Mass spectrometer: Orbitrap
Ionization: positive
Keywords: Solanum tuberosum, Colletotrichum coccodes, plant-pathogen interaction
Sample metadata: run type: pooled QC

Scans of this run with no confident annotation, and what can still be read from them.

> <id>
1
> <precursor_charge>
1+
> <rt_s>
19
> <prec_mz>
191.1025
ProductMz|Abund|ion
56.0503|7|C3H6N+
62.0608|100|C2H8NO+
72.0817|3|
74.0606|6|C3H8NO+
84.0450|71|C4H6NO+
85.0289|4|
102.0552|5|C4H8NO2+ (loss of C3H7NO2)
104.0530|8|
127.0867|5|C6H11N2O+ (loss of CH2O2 + H2O)
128.0706|43|C6H10NO2+ (loss of CH5NO2)
130.0498|21|C5H8NO3+ (loss of C2H7NO)
133.0316|5|
145.1060|3|
150.0583|5|
156.0656|3|
173.0916|10|C7H13N2O3+ (loss of H2O)
174.0759|48|C7H12NO4+ (loss of NH3)
191.1021|12|C7H15N2O4+ precursor
//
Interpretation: [M+H]+ of C7H14N2O4; best candidate, uncertain: n5-(2-hydroxyethyl)-l-glutamine, NC(CCC(=O)NCCO)C(=O)O. Class: Carboxylic acids and derivatives. (p = 0.63).
Structure candidates for C7H14N2O4 [M+H]+, most likely first: n5-(2-hydroxyethyl)-l-glutamine, NC(CCC(=O)NCCO)C(=O)O, p=0.63 | 2-amino-5-(2-aminoethoxy)-5-oxopentanoic acid, NCCOC(=O)CCC(N)C(=O)O, p=0.12 | something else, p=0.25

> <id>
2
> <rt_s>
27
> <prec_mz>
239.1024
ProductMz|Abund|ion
100.0760|4|C5H10NO+
119.0490|4|C8H7O+
123.0442|35|C7H7O2+
136.0756|52|C8H10NO+
147.0439|2|
165.0544|39|C9H9O3+ (loss of C2H6N2O)
182.0809|27|C9H12NO3+ (loss of C2H3NO)
193.0966|14|C10H13N2O2+ (loss of CH2O2)
221.0917|3|
222.1120|100|
239.1014|10|C11H15N2O4+ precursor
//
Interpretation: Gly-Tyr, NCC(=O)NC(Cc1ccc(O)cc1)C(=O)O or a close isomer (C11H14N2O4, [M+H]+). Class: Carboxylic acids and derivatives. (p = 0.97).
Structure candidates for C11H14N2O4 [M+H]+, most likely first: Gly-Tyr, NCC(=O)NC(Cc1ccc(O)cc1)C(=O)O, p=0.97 | something else, p=0.03

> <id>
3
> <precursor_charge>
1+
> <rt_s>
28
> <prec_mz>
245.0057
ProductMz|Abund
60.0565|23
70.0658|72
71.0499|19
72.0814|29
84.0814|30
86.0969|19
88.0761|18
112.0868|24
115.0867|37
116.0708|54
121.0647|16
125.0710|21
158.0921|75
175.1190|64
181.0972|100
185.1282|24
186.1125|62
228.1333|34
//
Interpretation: Not annotated.

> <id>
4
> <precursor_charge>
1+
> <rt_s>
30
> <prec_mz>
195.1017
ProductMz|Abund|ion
55.0188|11|C3H3O+
55.0551|11|C4H7+
57.0343|29|C3H5O+
67.0550|100|C5H7+
71.0135|21|C3H3O2+
79.0549|28|C6H7+
81.0705|16|C6H9+
83.0498|13|C5H7O+
91.0548|21|C7H7+
93.0704|27|C7H9+
95.0496|50|C6H7O+
97.0653|10|C6H9O+ (loss of C5H6O2)
101.0601|22|C5H9O2+ (loss of C6H6O)
109.0650|10|C7H9O+ (loss of C4H6O2)
121.0650|37|C8H9O+ (loss of C3H6O2)
131.0856|15|C10H11+ (loss of CH2O2 + H2O)
149.0960|11|C10H13O+ (loss of CH2O2)
163.0388|13|
//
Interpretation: Ion C11H15O3+, likely [M+H]+ of C11H14O3; structure open. (p = 0.76)

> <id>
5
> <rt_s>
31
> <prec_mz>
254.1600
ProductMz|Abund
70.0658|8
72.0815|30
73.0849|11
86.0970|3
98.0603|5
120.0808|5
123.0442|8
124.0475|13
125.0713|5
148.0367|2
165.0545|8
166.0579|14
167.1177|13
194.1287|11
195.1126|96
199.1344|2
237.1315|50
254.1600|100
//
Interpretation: Ion formula probably C10H24NO6+. The call may need more than this one scan.

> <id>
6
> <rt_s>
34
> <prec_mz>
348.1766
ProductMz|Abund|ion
60.0452|10|C2H6NO+
85.0289|25|C4H5O2+
86.0970|61|C5H12N+
87.0559|11|C3H7N2O+
93.0338|10|C6H5O+
97.0287|6|C5H5O2+
111.0443|28|C6H7O2+
125.0598|35|C7H9O2+
127.0391|5|C6H7O3+
128.1069|6|C7H14NO+
130.0500|6|C5H8NO3+
145.0496|7|C6H9O4+
148.0602|18|C5H10NO4+
151.0388|13|C8H7O3+
169.0494|100|C8H9O4+
173.1284|65|C8H17N2O2+
201.1232|40|C9H17N2O3+
229.1182|6|C10H17N2O4+
//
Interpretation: Ion C14H26N3O7+, likely [M+H]+ of C14H25N3O7; structure open. A better scan would help confirm this. (p = 0.85).
Structure candidates for C14H25N3O7 [M+H]+, most likely first: Leu-Ser-Glu, CC(C)CC(N)C(=O)NC(CO)C(=O)NC(CCC(=O)O)C(=O)O, p=0.14 | something else, p=0.86

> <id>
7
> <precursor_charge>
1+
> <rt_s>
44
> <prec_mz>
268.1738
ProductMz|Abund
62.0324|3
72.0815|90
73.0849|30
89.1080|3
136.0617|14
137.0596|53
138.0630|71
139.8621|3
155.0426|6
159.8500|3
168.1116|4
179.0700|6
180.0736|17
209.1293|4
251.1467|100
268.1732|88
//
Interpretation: The ion is C14H23N2O3+. The selected precursor is its M+1 isotope peak.

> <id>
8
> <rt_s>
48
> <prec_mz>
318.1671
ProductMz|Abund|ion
69.0341|6|C4H5O+
70.0658|12|C4H8N+
85.0290|48|C4H5O2+
86.0970|71|C5H12N+
88.0398|16|C3H6NO2+
97.0288|12|C5H5O2+
99.0556|12|C4H7N2O+
114.0552|12|C5H8NO2+
121.0647|37|C8H9O+
124.0393|8|C6H6NO2+
127.0391|18|C6H7O3+
132.1019|47|C6H14NO2+
141.0657|21|C6H9N2O2+
142.0499|10|C6H8NO3+
145.0498|14|C6H9O4+
159.0763|100|C6H11N2O3+
173.1285|5|C8H17N2O2+
187.0714|53|C7H11N2O4+
//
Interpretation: Ion C13H24N3O6+, likely [M+H]+ of C13H23N3O6; structure open. (p = 0.72)

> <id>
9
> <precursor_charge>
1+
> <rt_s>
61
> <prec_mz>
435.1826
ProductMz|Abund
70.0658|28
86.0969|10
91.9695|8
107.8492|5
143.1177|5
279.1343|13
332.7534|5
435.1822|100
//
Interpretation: Low-mass fragments fit 86.0969 C5H12N+, 70.0658 C4H8N+. Often a marker: 86.0969 (leucine or isoleucine immonium), 70.0658 (proline immonium); isomers are possible.

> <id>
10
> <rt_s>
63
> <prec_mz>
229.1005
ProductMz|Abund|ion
70.0660|18|C4H8N+
84.0449|2|
86.0971|2|
125.0712|10|C6H9N2O+
153.1022|4|
172.0067|7|
181.0970|100|C9H13N2O2+ (loss of CH4S)
182.0833|3|
183.0912|3|
211.0861|6|
229.0977|12|
//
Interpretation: Tentatively cyclo(methionylpropyl), CSCCC1NC(=O)C2CCCN2C1=O or a related isomer (C10H16N2O2S, [M+H]+). (p = 0.58).
Structure candidates for C10H16N2O2S [M+H]+, most likely first: cyclo(methionylpropyl), CSCCC1NC(=O)C2CCCN2C1=O, p=0.58 | something else, p=0.42

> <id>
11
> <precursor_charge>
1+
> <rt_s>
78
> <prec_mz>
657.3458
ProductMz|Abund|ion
70.0660|100|C4H8N+
72.0816|6|C4H10N+
84.0452|5|C4H6NO+
86.0972|10|C5H12N+
102.0555|5|C4H8NO2+
118.0864|10|C5H12NO2+
157.1336|6|C8H17N2O+
183.1122|8|C9H15N2O2+
199.1076|39|C9H15N2O3+
205.0472|9|C7H5N6O2+
227.1026|36|C10H15N2O4+
229.1183|12|C10H17N2O4+
259.0930|3|
356.1460|16|C15H22N3O7+
455.2143|3|
473.2241|52|C20H33N4O9+
540.2650|5|C24H38N5O9+
657.3425|14|C29H49N6O11+ precursor
//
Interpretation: Tentatively CC(C)CC(NC(=O)C(C)N)C(=O)N1CCCC1C(=O)NC(CCC(=O)O)C(=O)NC(CCC(=O)O)C(=O)NC(C(=O)O)C(C)C or a related isomer (C29H48N6O11, [M+H]+). Class: Polypeptides. (p = 0.52)

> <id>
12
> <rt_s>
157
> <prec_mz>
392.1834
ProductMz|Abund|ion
77.9907|5|
100.1124|12|C6H14N+
118.0405|5|C8H6O+•
127.1358|6|
149.0236|7|C8H5O3+
177.0549|9|C10H9O3+
238.0817|7|
306.8859|6|
307.7401|6|
392.1833|100|C22H27NNaO4+ precursor
//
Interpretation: Ion formula probably C22H27NNaO4+. (p = 0.65)

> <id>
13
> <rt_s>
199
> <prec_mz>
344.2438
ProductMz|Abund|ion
67.0551|11|C5H7+
79.0550|8|C6H7+
81.0707|12|C6H9+
93.0705|12|C7H9+
95.0863|13|C7H11+
107.0860|6|C8H11+
109.1017|8|C8H13+
121.1015|18|C9H13+
131.0861|6|C10H11+
135.1171|14|C10H15+
147.1172|5|C11H15+
240.2323|30|C15H30NO+
241.2357|100|
255.1745|7|C18H23O+ (loss of H11NO4)
263.2005|16|C17H27O2+ (loss of CH7NO3)
273.1850|22|C18H25O2+ (loss of H9NO3)
291.1956|37|C18H27O3+ (loss of 2 H2O + NH3)
309.2060|31|C18H29O4+ (loss of H2O + NH3)
//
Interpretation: The ion is C18H34NO5+. (p = 0.99)

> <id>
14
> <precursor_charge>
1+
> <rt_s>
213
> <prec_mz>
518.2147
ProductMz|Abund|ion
184.0721|2|
240.0989|4|C13H15NNaO2+
268.1318|2|
316.1658|2|
337.1649|1|
340.8011|2|
347.1472|2|
358.1723|2|
365.1595|5|C19H25O7+
383.1682|8|
402.2036|2|
410.2080|3|C26H29NNaO2+
428.2186|7|C26H31NNaO3+ (loss of C2H2O4)
430.1973|6|
433.4927|1|
456.2144|16|C27H31NNaO4+ (loss of CH2O3)
474.2237|51|C27H33NNaO5+ (loss of CO2)
518.2134|100|C28H33NNaO7+ precursor
//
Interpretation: Ion C28H33NNaO7+, likely [M+Na]+ of C28H33NO7; structure open. Class: Cytochalasans. (p = 0.99).
Structure candidates for C28H33NO7 [M+Na]+, most likely first: Cytochalasine, CC1CC=CC2C3OC3(C)C(C)C3C(Cc4ccccc4)NC(=O)C23OC(=O)OC=CC(C)(O)C1=O, p=0.30 | CC1=C2C(Cc3ccccc3)NC(=O)C23OC(=O)OC=CC(C)(O)C(=O)C(C)CC=CC3C(O)C1C, p=0.24 | something else, p=0.46

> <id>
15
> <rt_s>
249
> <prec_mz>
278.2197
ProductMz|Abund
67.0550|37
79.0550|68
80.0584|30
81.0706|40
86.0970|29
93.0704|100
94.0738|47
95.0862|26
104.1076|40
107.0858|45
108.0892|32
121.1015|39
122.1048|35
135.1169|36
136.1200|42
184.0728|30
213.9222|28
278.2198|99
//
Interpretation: Low-mass fragments fit 104.1076 C5H14NO+, 95.0862 C7H11+, 86.0970 C5H12N+, 81.0706 C6H9+. Often a marker: 104.1076 (choline); isomers are possible.

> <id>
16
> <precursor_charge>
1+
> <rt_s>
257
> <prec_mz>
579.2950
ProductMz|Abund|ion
67.0553|32|C5H7+
69.0707|10|C5H9+
79.0550|8|C6H7+
81.0708|44|C6H9+
83.0863|9|C6H11+
93.0707|11|C7H9+
95.0864|45|C7H11+
98.9849|56|H4O4P+
107.0863|11|C8H11+
109.0292|9|C6H5O2+
109.1019|16|C8H13+
123.1173|10|C9H15+
155.0107|100|C3H8O5P+
245.2266|14|C18H29+
263.2377|16|C18H31O+
317.0642|13|C9H18O10P+
337.2743|69|C21H37O3+
561.2817|10|C27H46O10P+ (loss of H2O)
//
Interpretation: Ion formula probably C27H48O11P+. Class: Glycerophospholipids. (p = 0.81)

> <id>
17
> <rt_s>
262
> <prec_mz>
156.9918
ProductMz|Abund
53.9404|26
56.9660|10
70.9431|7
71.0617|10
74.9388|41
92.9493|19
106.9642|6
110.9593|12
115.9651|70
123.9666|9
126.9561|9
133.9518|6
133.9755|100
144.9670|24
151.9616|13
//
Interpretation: Likely inorganic or metal-containing ion. (p = 0.80)

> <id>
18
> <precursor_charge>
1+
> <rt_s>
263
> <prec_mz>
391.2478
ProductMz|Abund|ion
71.0866|11|C5H11+
104.9680|8|
149.0244|64|C8H5O3+
167.0356|11|
170.8735|7|
221.9168|7|
370.2101|10|
391.2478|100|C23H35O5+ precursor
//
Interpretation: Ion formula probably C23H35O5+. A better scan would help confirm this. (p = 0.74)

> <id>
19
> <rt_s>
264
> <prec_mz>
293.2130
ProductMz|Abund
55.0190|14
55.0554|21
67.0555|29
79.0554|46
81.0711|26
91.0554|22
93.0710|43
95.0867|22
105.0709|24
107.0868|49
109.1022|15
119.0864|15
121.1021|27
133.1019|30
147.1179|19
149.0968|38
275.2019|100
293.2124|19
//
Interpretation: Precursor loses H2O to 275.2019. Low-mass fragments fit 149.0968 C10H13O+, 133.1019 C10H13+.

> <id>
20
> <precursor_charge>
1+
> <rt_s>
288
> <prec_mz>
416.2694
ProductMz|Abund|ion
57.0711|32|
71.0867|23|
85.1022|17|C6H13+
89.0607|95|C4H9O2+
91.9634|7|
107.0713|6|C4H11O3+
123.0820|4|
133.0866|14|C6H13O3+
151.0971|58|C6H15O4+
319.2857|100|C18H39O4+ (loss of H3NO3S)
336.3094|4|
//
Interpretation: Ion formula probably C18H42NO7S+. A better scan would help confirm this. (p = 0.67).
Structure candidates for C18H38O7S [M+NH4]+, most likely first: 2-[2-(2-dodecoxyethoxy)ethoxy]ethyl hydrogen sulfate, CCCCCCCCCCCCOCCOCCOCCOS(=O)(=O)O, p=0.43 | something else, p=0.57

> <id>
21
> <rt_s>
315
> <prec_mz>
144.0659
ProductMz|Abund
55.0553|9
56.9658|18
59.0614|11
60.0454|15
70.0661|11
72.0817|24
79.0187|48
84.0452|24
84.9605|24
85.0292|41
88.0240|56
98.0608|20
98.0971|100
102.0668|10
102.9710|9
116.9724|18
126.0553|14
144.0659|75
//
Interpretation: Ion formula probably C6H10NO3+. The call may need more than this one scan.

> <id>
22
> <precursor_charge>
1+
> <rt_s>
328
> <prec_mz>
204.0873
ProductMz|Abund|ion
60.0455|100|
61.0293|4|C2H5O2+
68.0505|16|C4H6N+
84.0453|25|C4H6NO+
85.0292|14|C4H5O2+
96.0453|46|C5H6NO+
97.0292|51|C5H5O2+
98.0605|5|C5H8NO+
110.0605|11|C6H8NO+ (loss of C2H6O4)
114.0555|62|C5H8NO2+ (loss of C3H6O3)
126.0554|46|C6H8NO2+ (loss of C2H6O3)
127.0395|6|C6H7O3+ (loss of C2H7NO2)
138.0553|11|C7H8NO2+ (loss of CH6O3)
144.0662|11|C6H10NO3+ (loss of C2H4O2)
156.0661|4|C7H10NO3+ (loss of CH4O2)
168.0661|10|C8H10NO3+ (loss of 2 H2O)
186.0764|9|C8H12NO4+ (loss of H2O)
204.0872|75|C8H14NO5+ precursor
//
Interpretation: The ion is C8H14NO5+. Class: Organooxygen compounds. (p = 1.00)

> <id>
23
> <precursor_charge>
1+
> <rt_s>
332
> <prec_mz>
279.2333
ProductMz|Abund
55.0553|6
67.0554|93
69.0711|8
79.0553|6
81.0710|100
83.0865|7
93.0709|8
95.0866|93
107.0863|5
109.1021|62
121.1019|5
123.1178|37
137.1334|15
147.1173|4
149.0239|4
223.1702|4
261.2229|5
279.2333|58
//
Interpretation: Low-mass fragments fit 121.1019 C9H13+, 107.0863 C8H11+.

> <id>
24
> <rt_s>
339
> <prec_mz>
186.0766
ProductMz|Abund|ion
58.0661|7|C3H8N+
60.0453|6|C2H6NO+
62.9301|7|
84.0452|8|C4H6NO+
84.9605|11|
85.0293|100|C4H5O2+
99.0449|7|C5H7O2+ (loss of C3H5NO2)
114.0555|70|C5H8NO2+ (loss of C3H4O2)
116.9728|22|
117.9815|27|
118.9845|17|
121.9666|38|
126.0554|51|C6H8NO2+ (loss of C2H4O2)
132.9672|10|
143.9815|6|
144.9823|7|
145.0504|8|C6H9O4+ (loss of C2H3N)
186.0766|42|C8H12NO4+ precursor
//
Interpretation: The ion is C8H12NO4+. A better scan would help confirm this. (p = 0.95)

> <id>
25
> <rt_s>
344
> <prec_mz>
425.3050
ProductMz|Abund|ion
55.0550|8|C4H7+
57.0707|18|C4H9+
69.0707|100|C5H9+
81.0705|8|C6H9+
83.0864|33|C6H11+
86.0605|8|
89.0602|26|
125.1326|9|C9H17+
133.0863|12|
163.1118|15|C11H15O+
189.0924|8|
191.1052|9|
239.1488|13|
240.1521|15|C17H20O+•
315.2331|10|C21H31O2+
407.2924|12|
423.7607|8|
425.3043|78|C28H41O3+ precursor
//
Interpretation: The ion is C28H41O3+. A better scan would help confirm this. (p = 0.92)
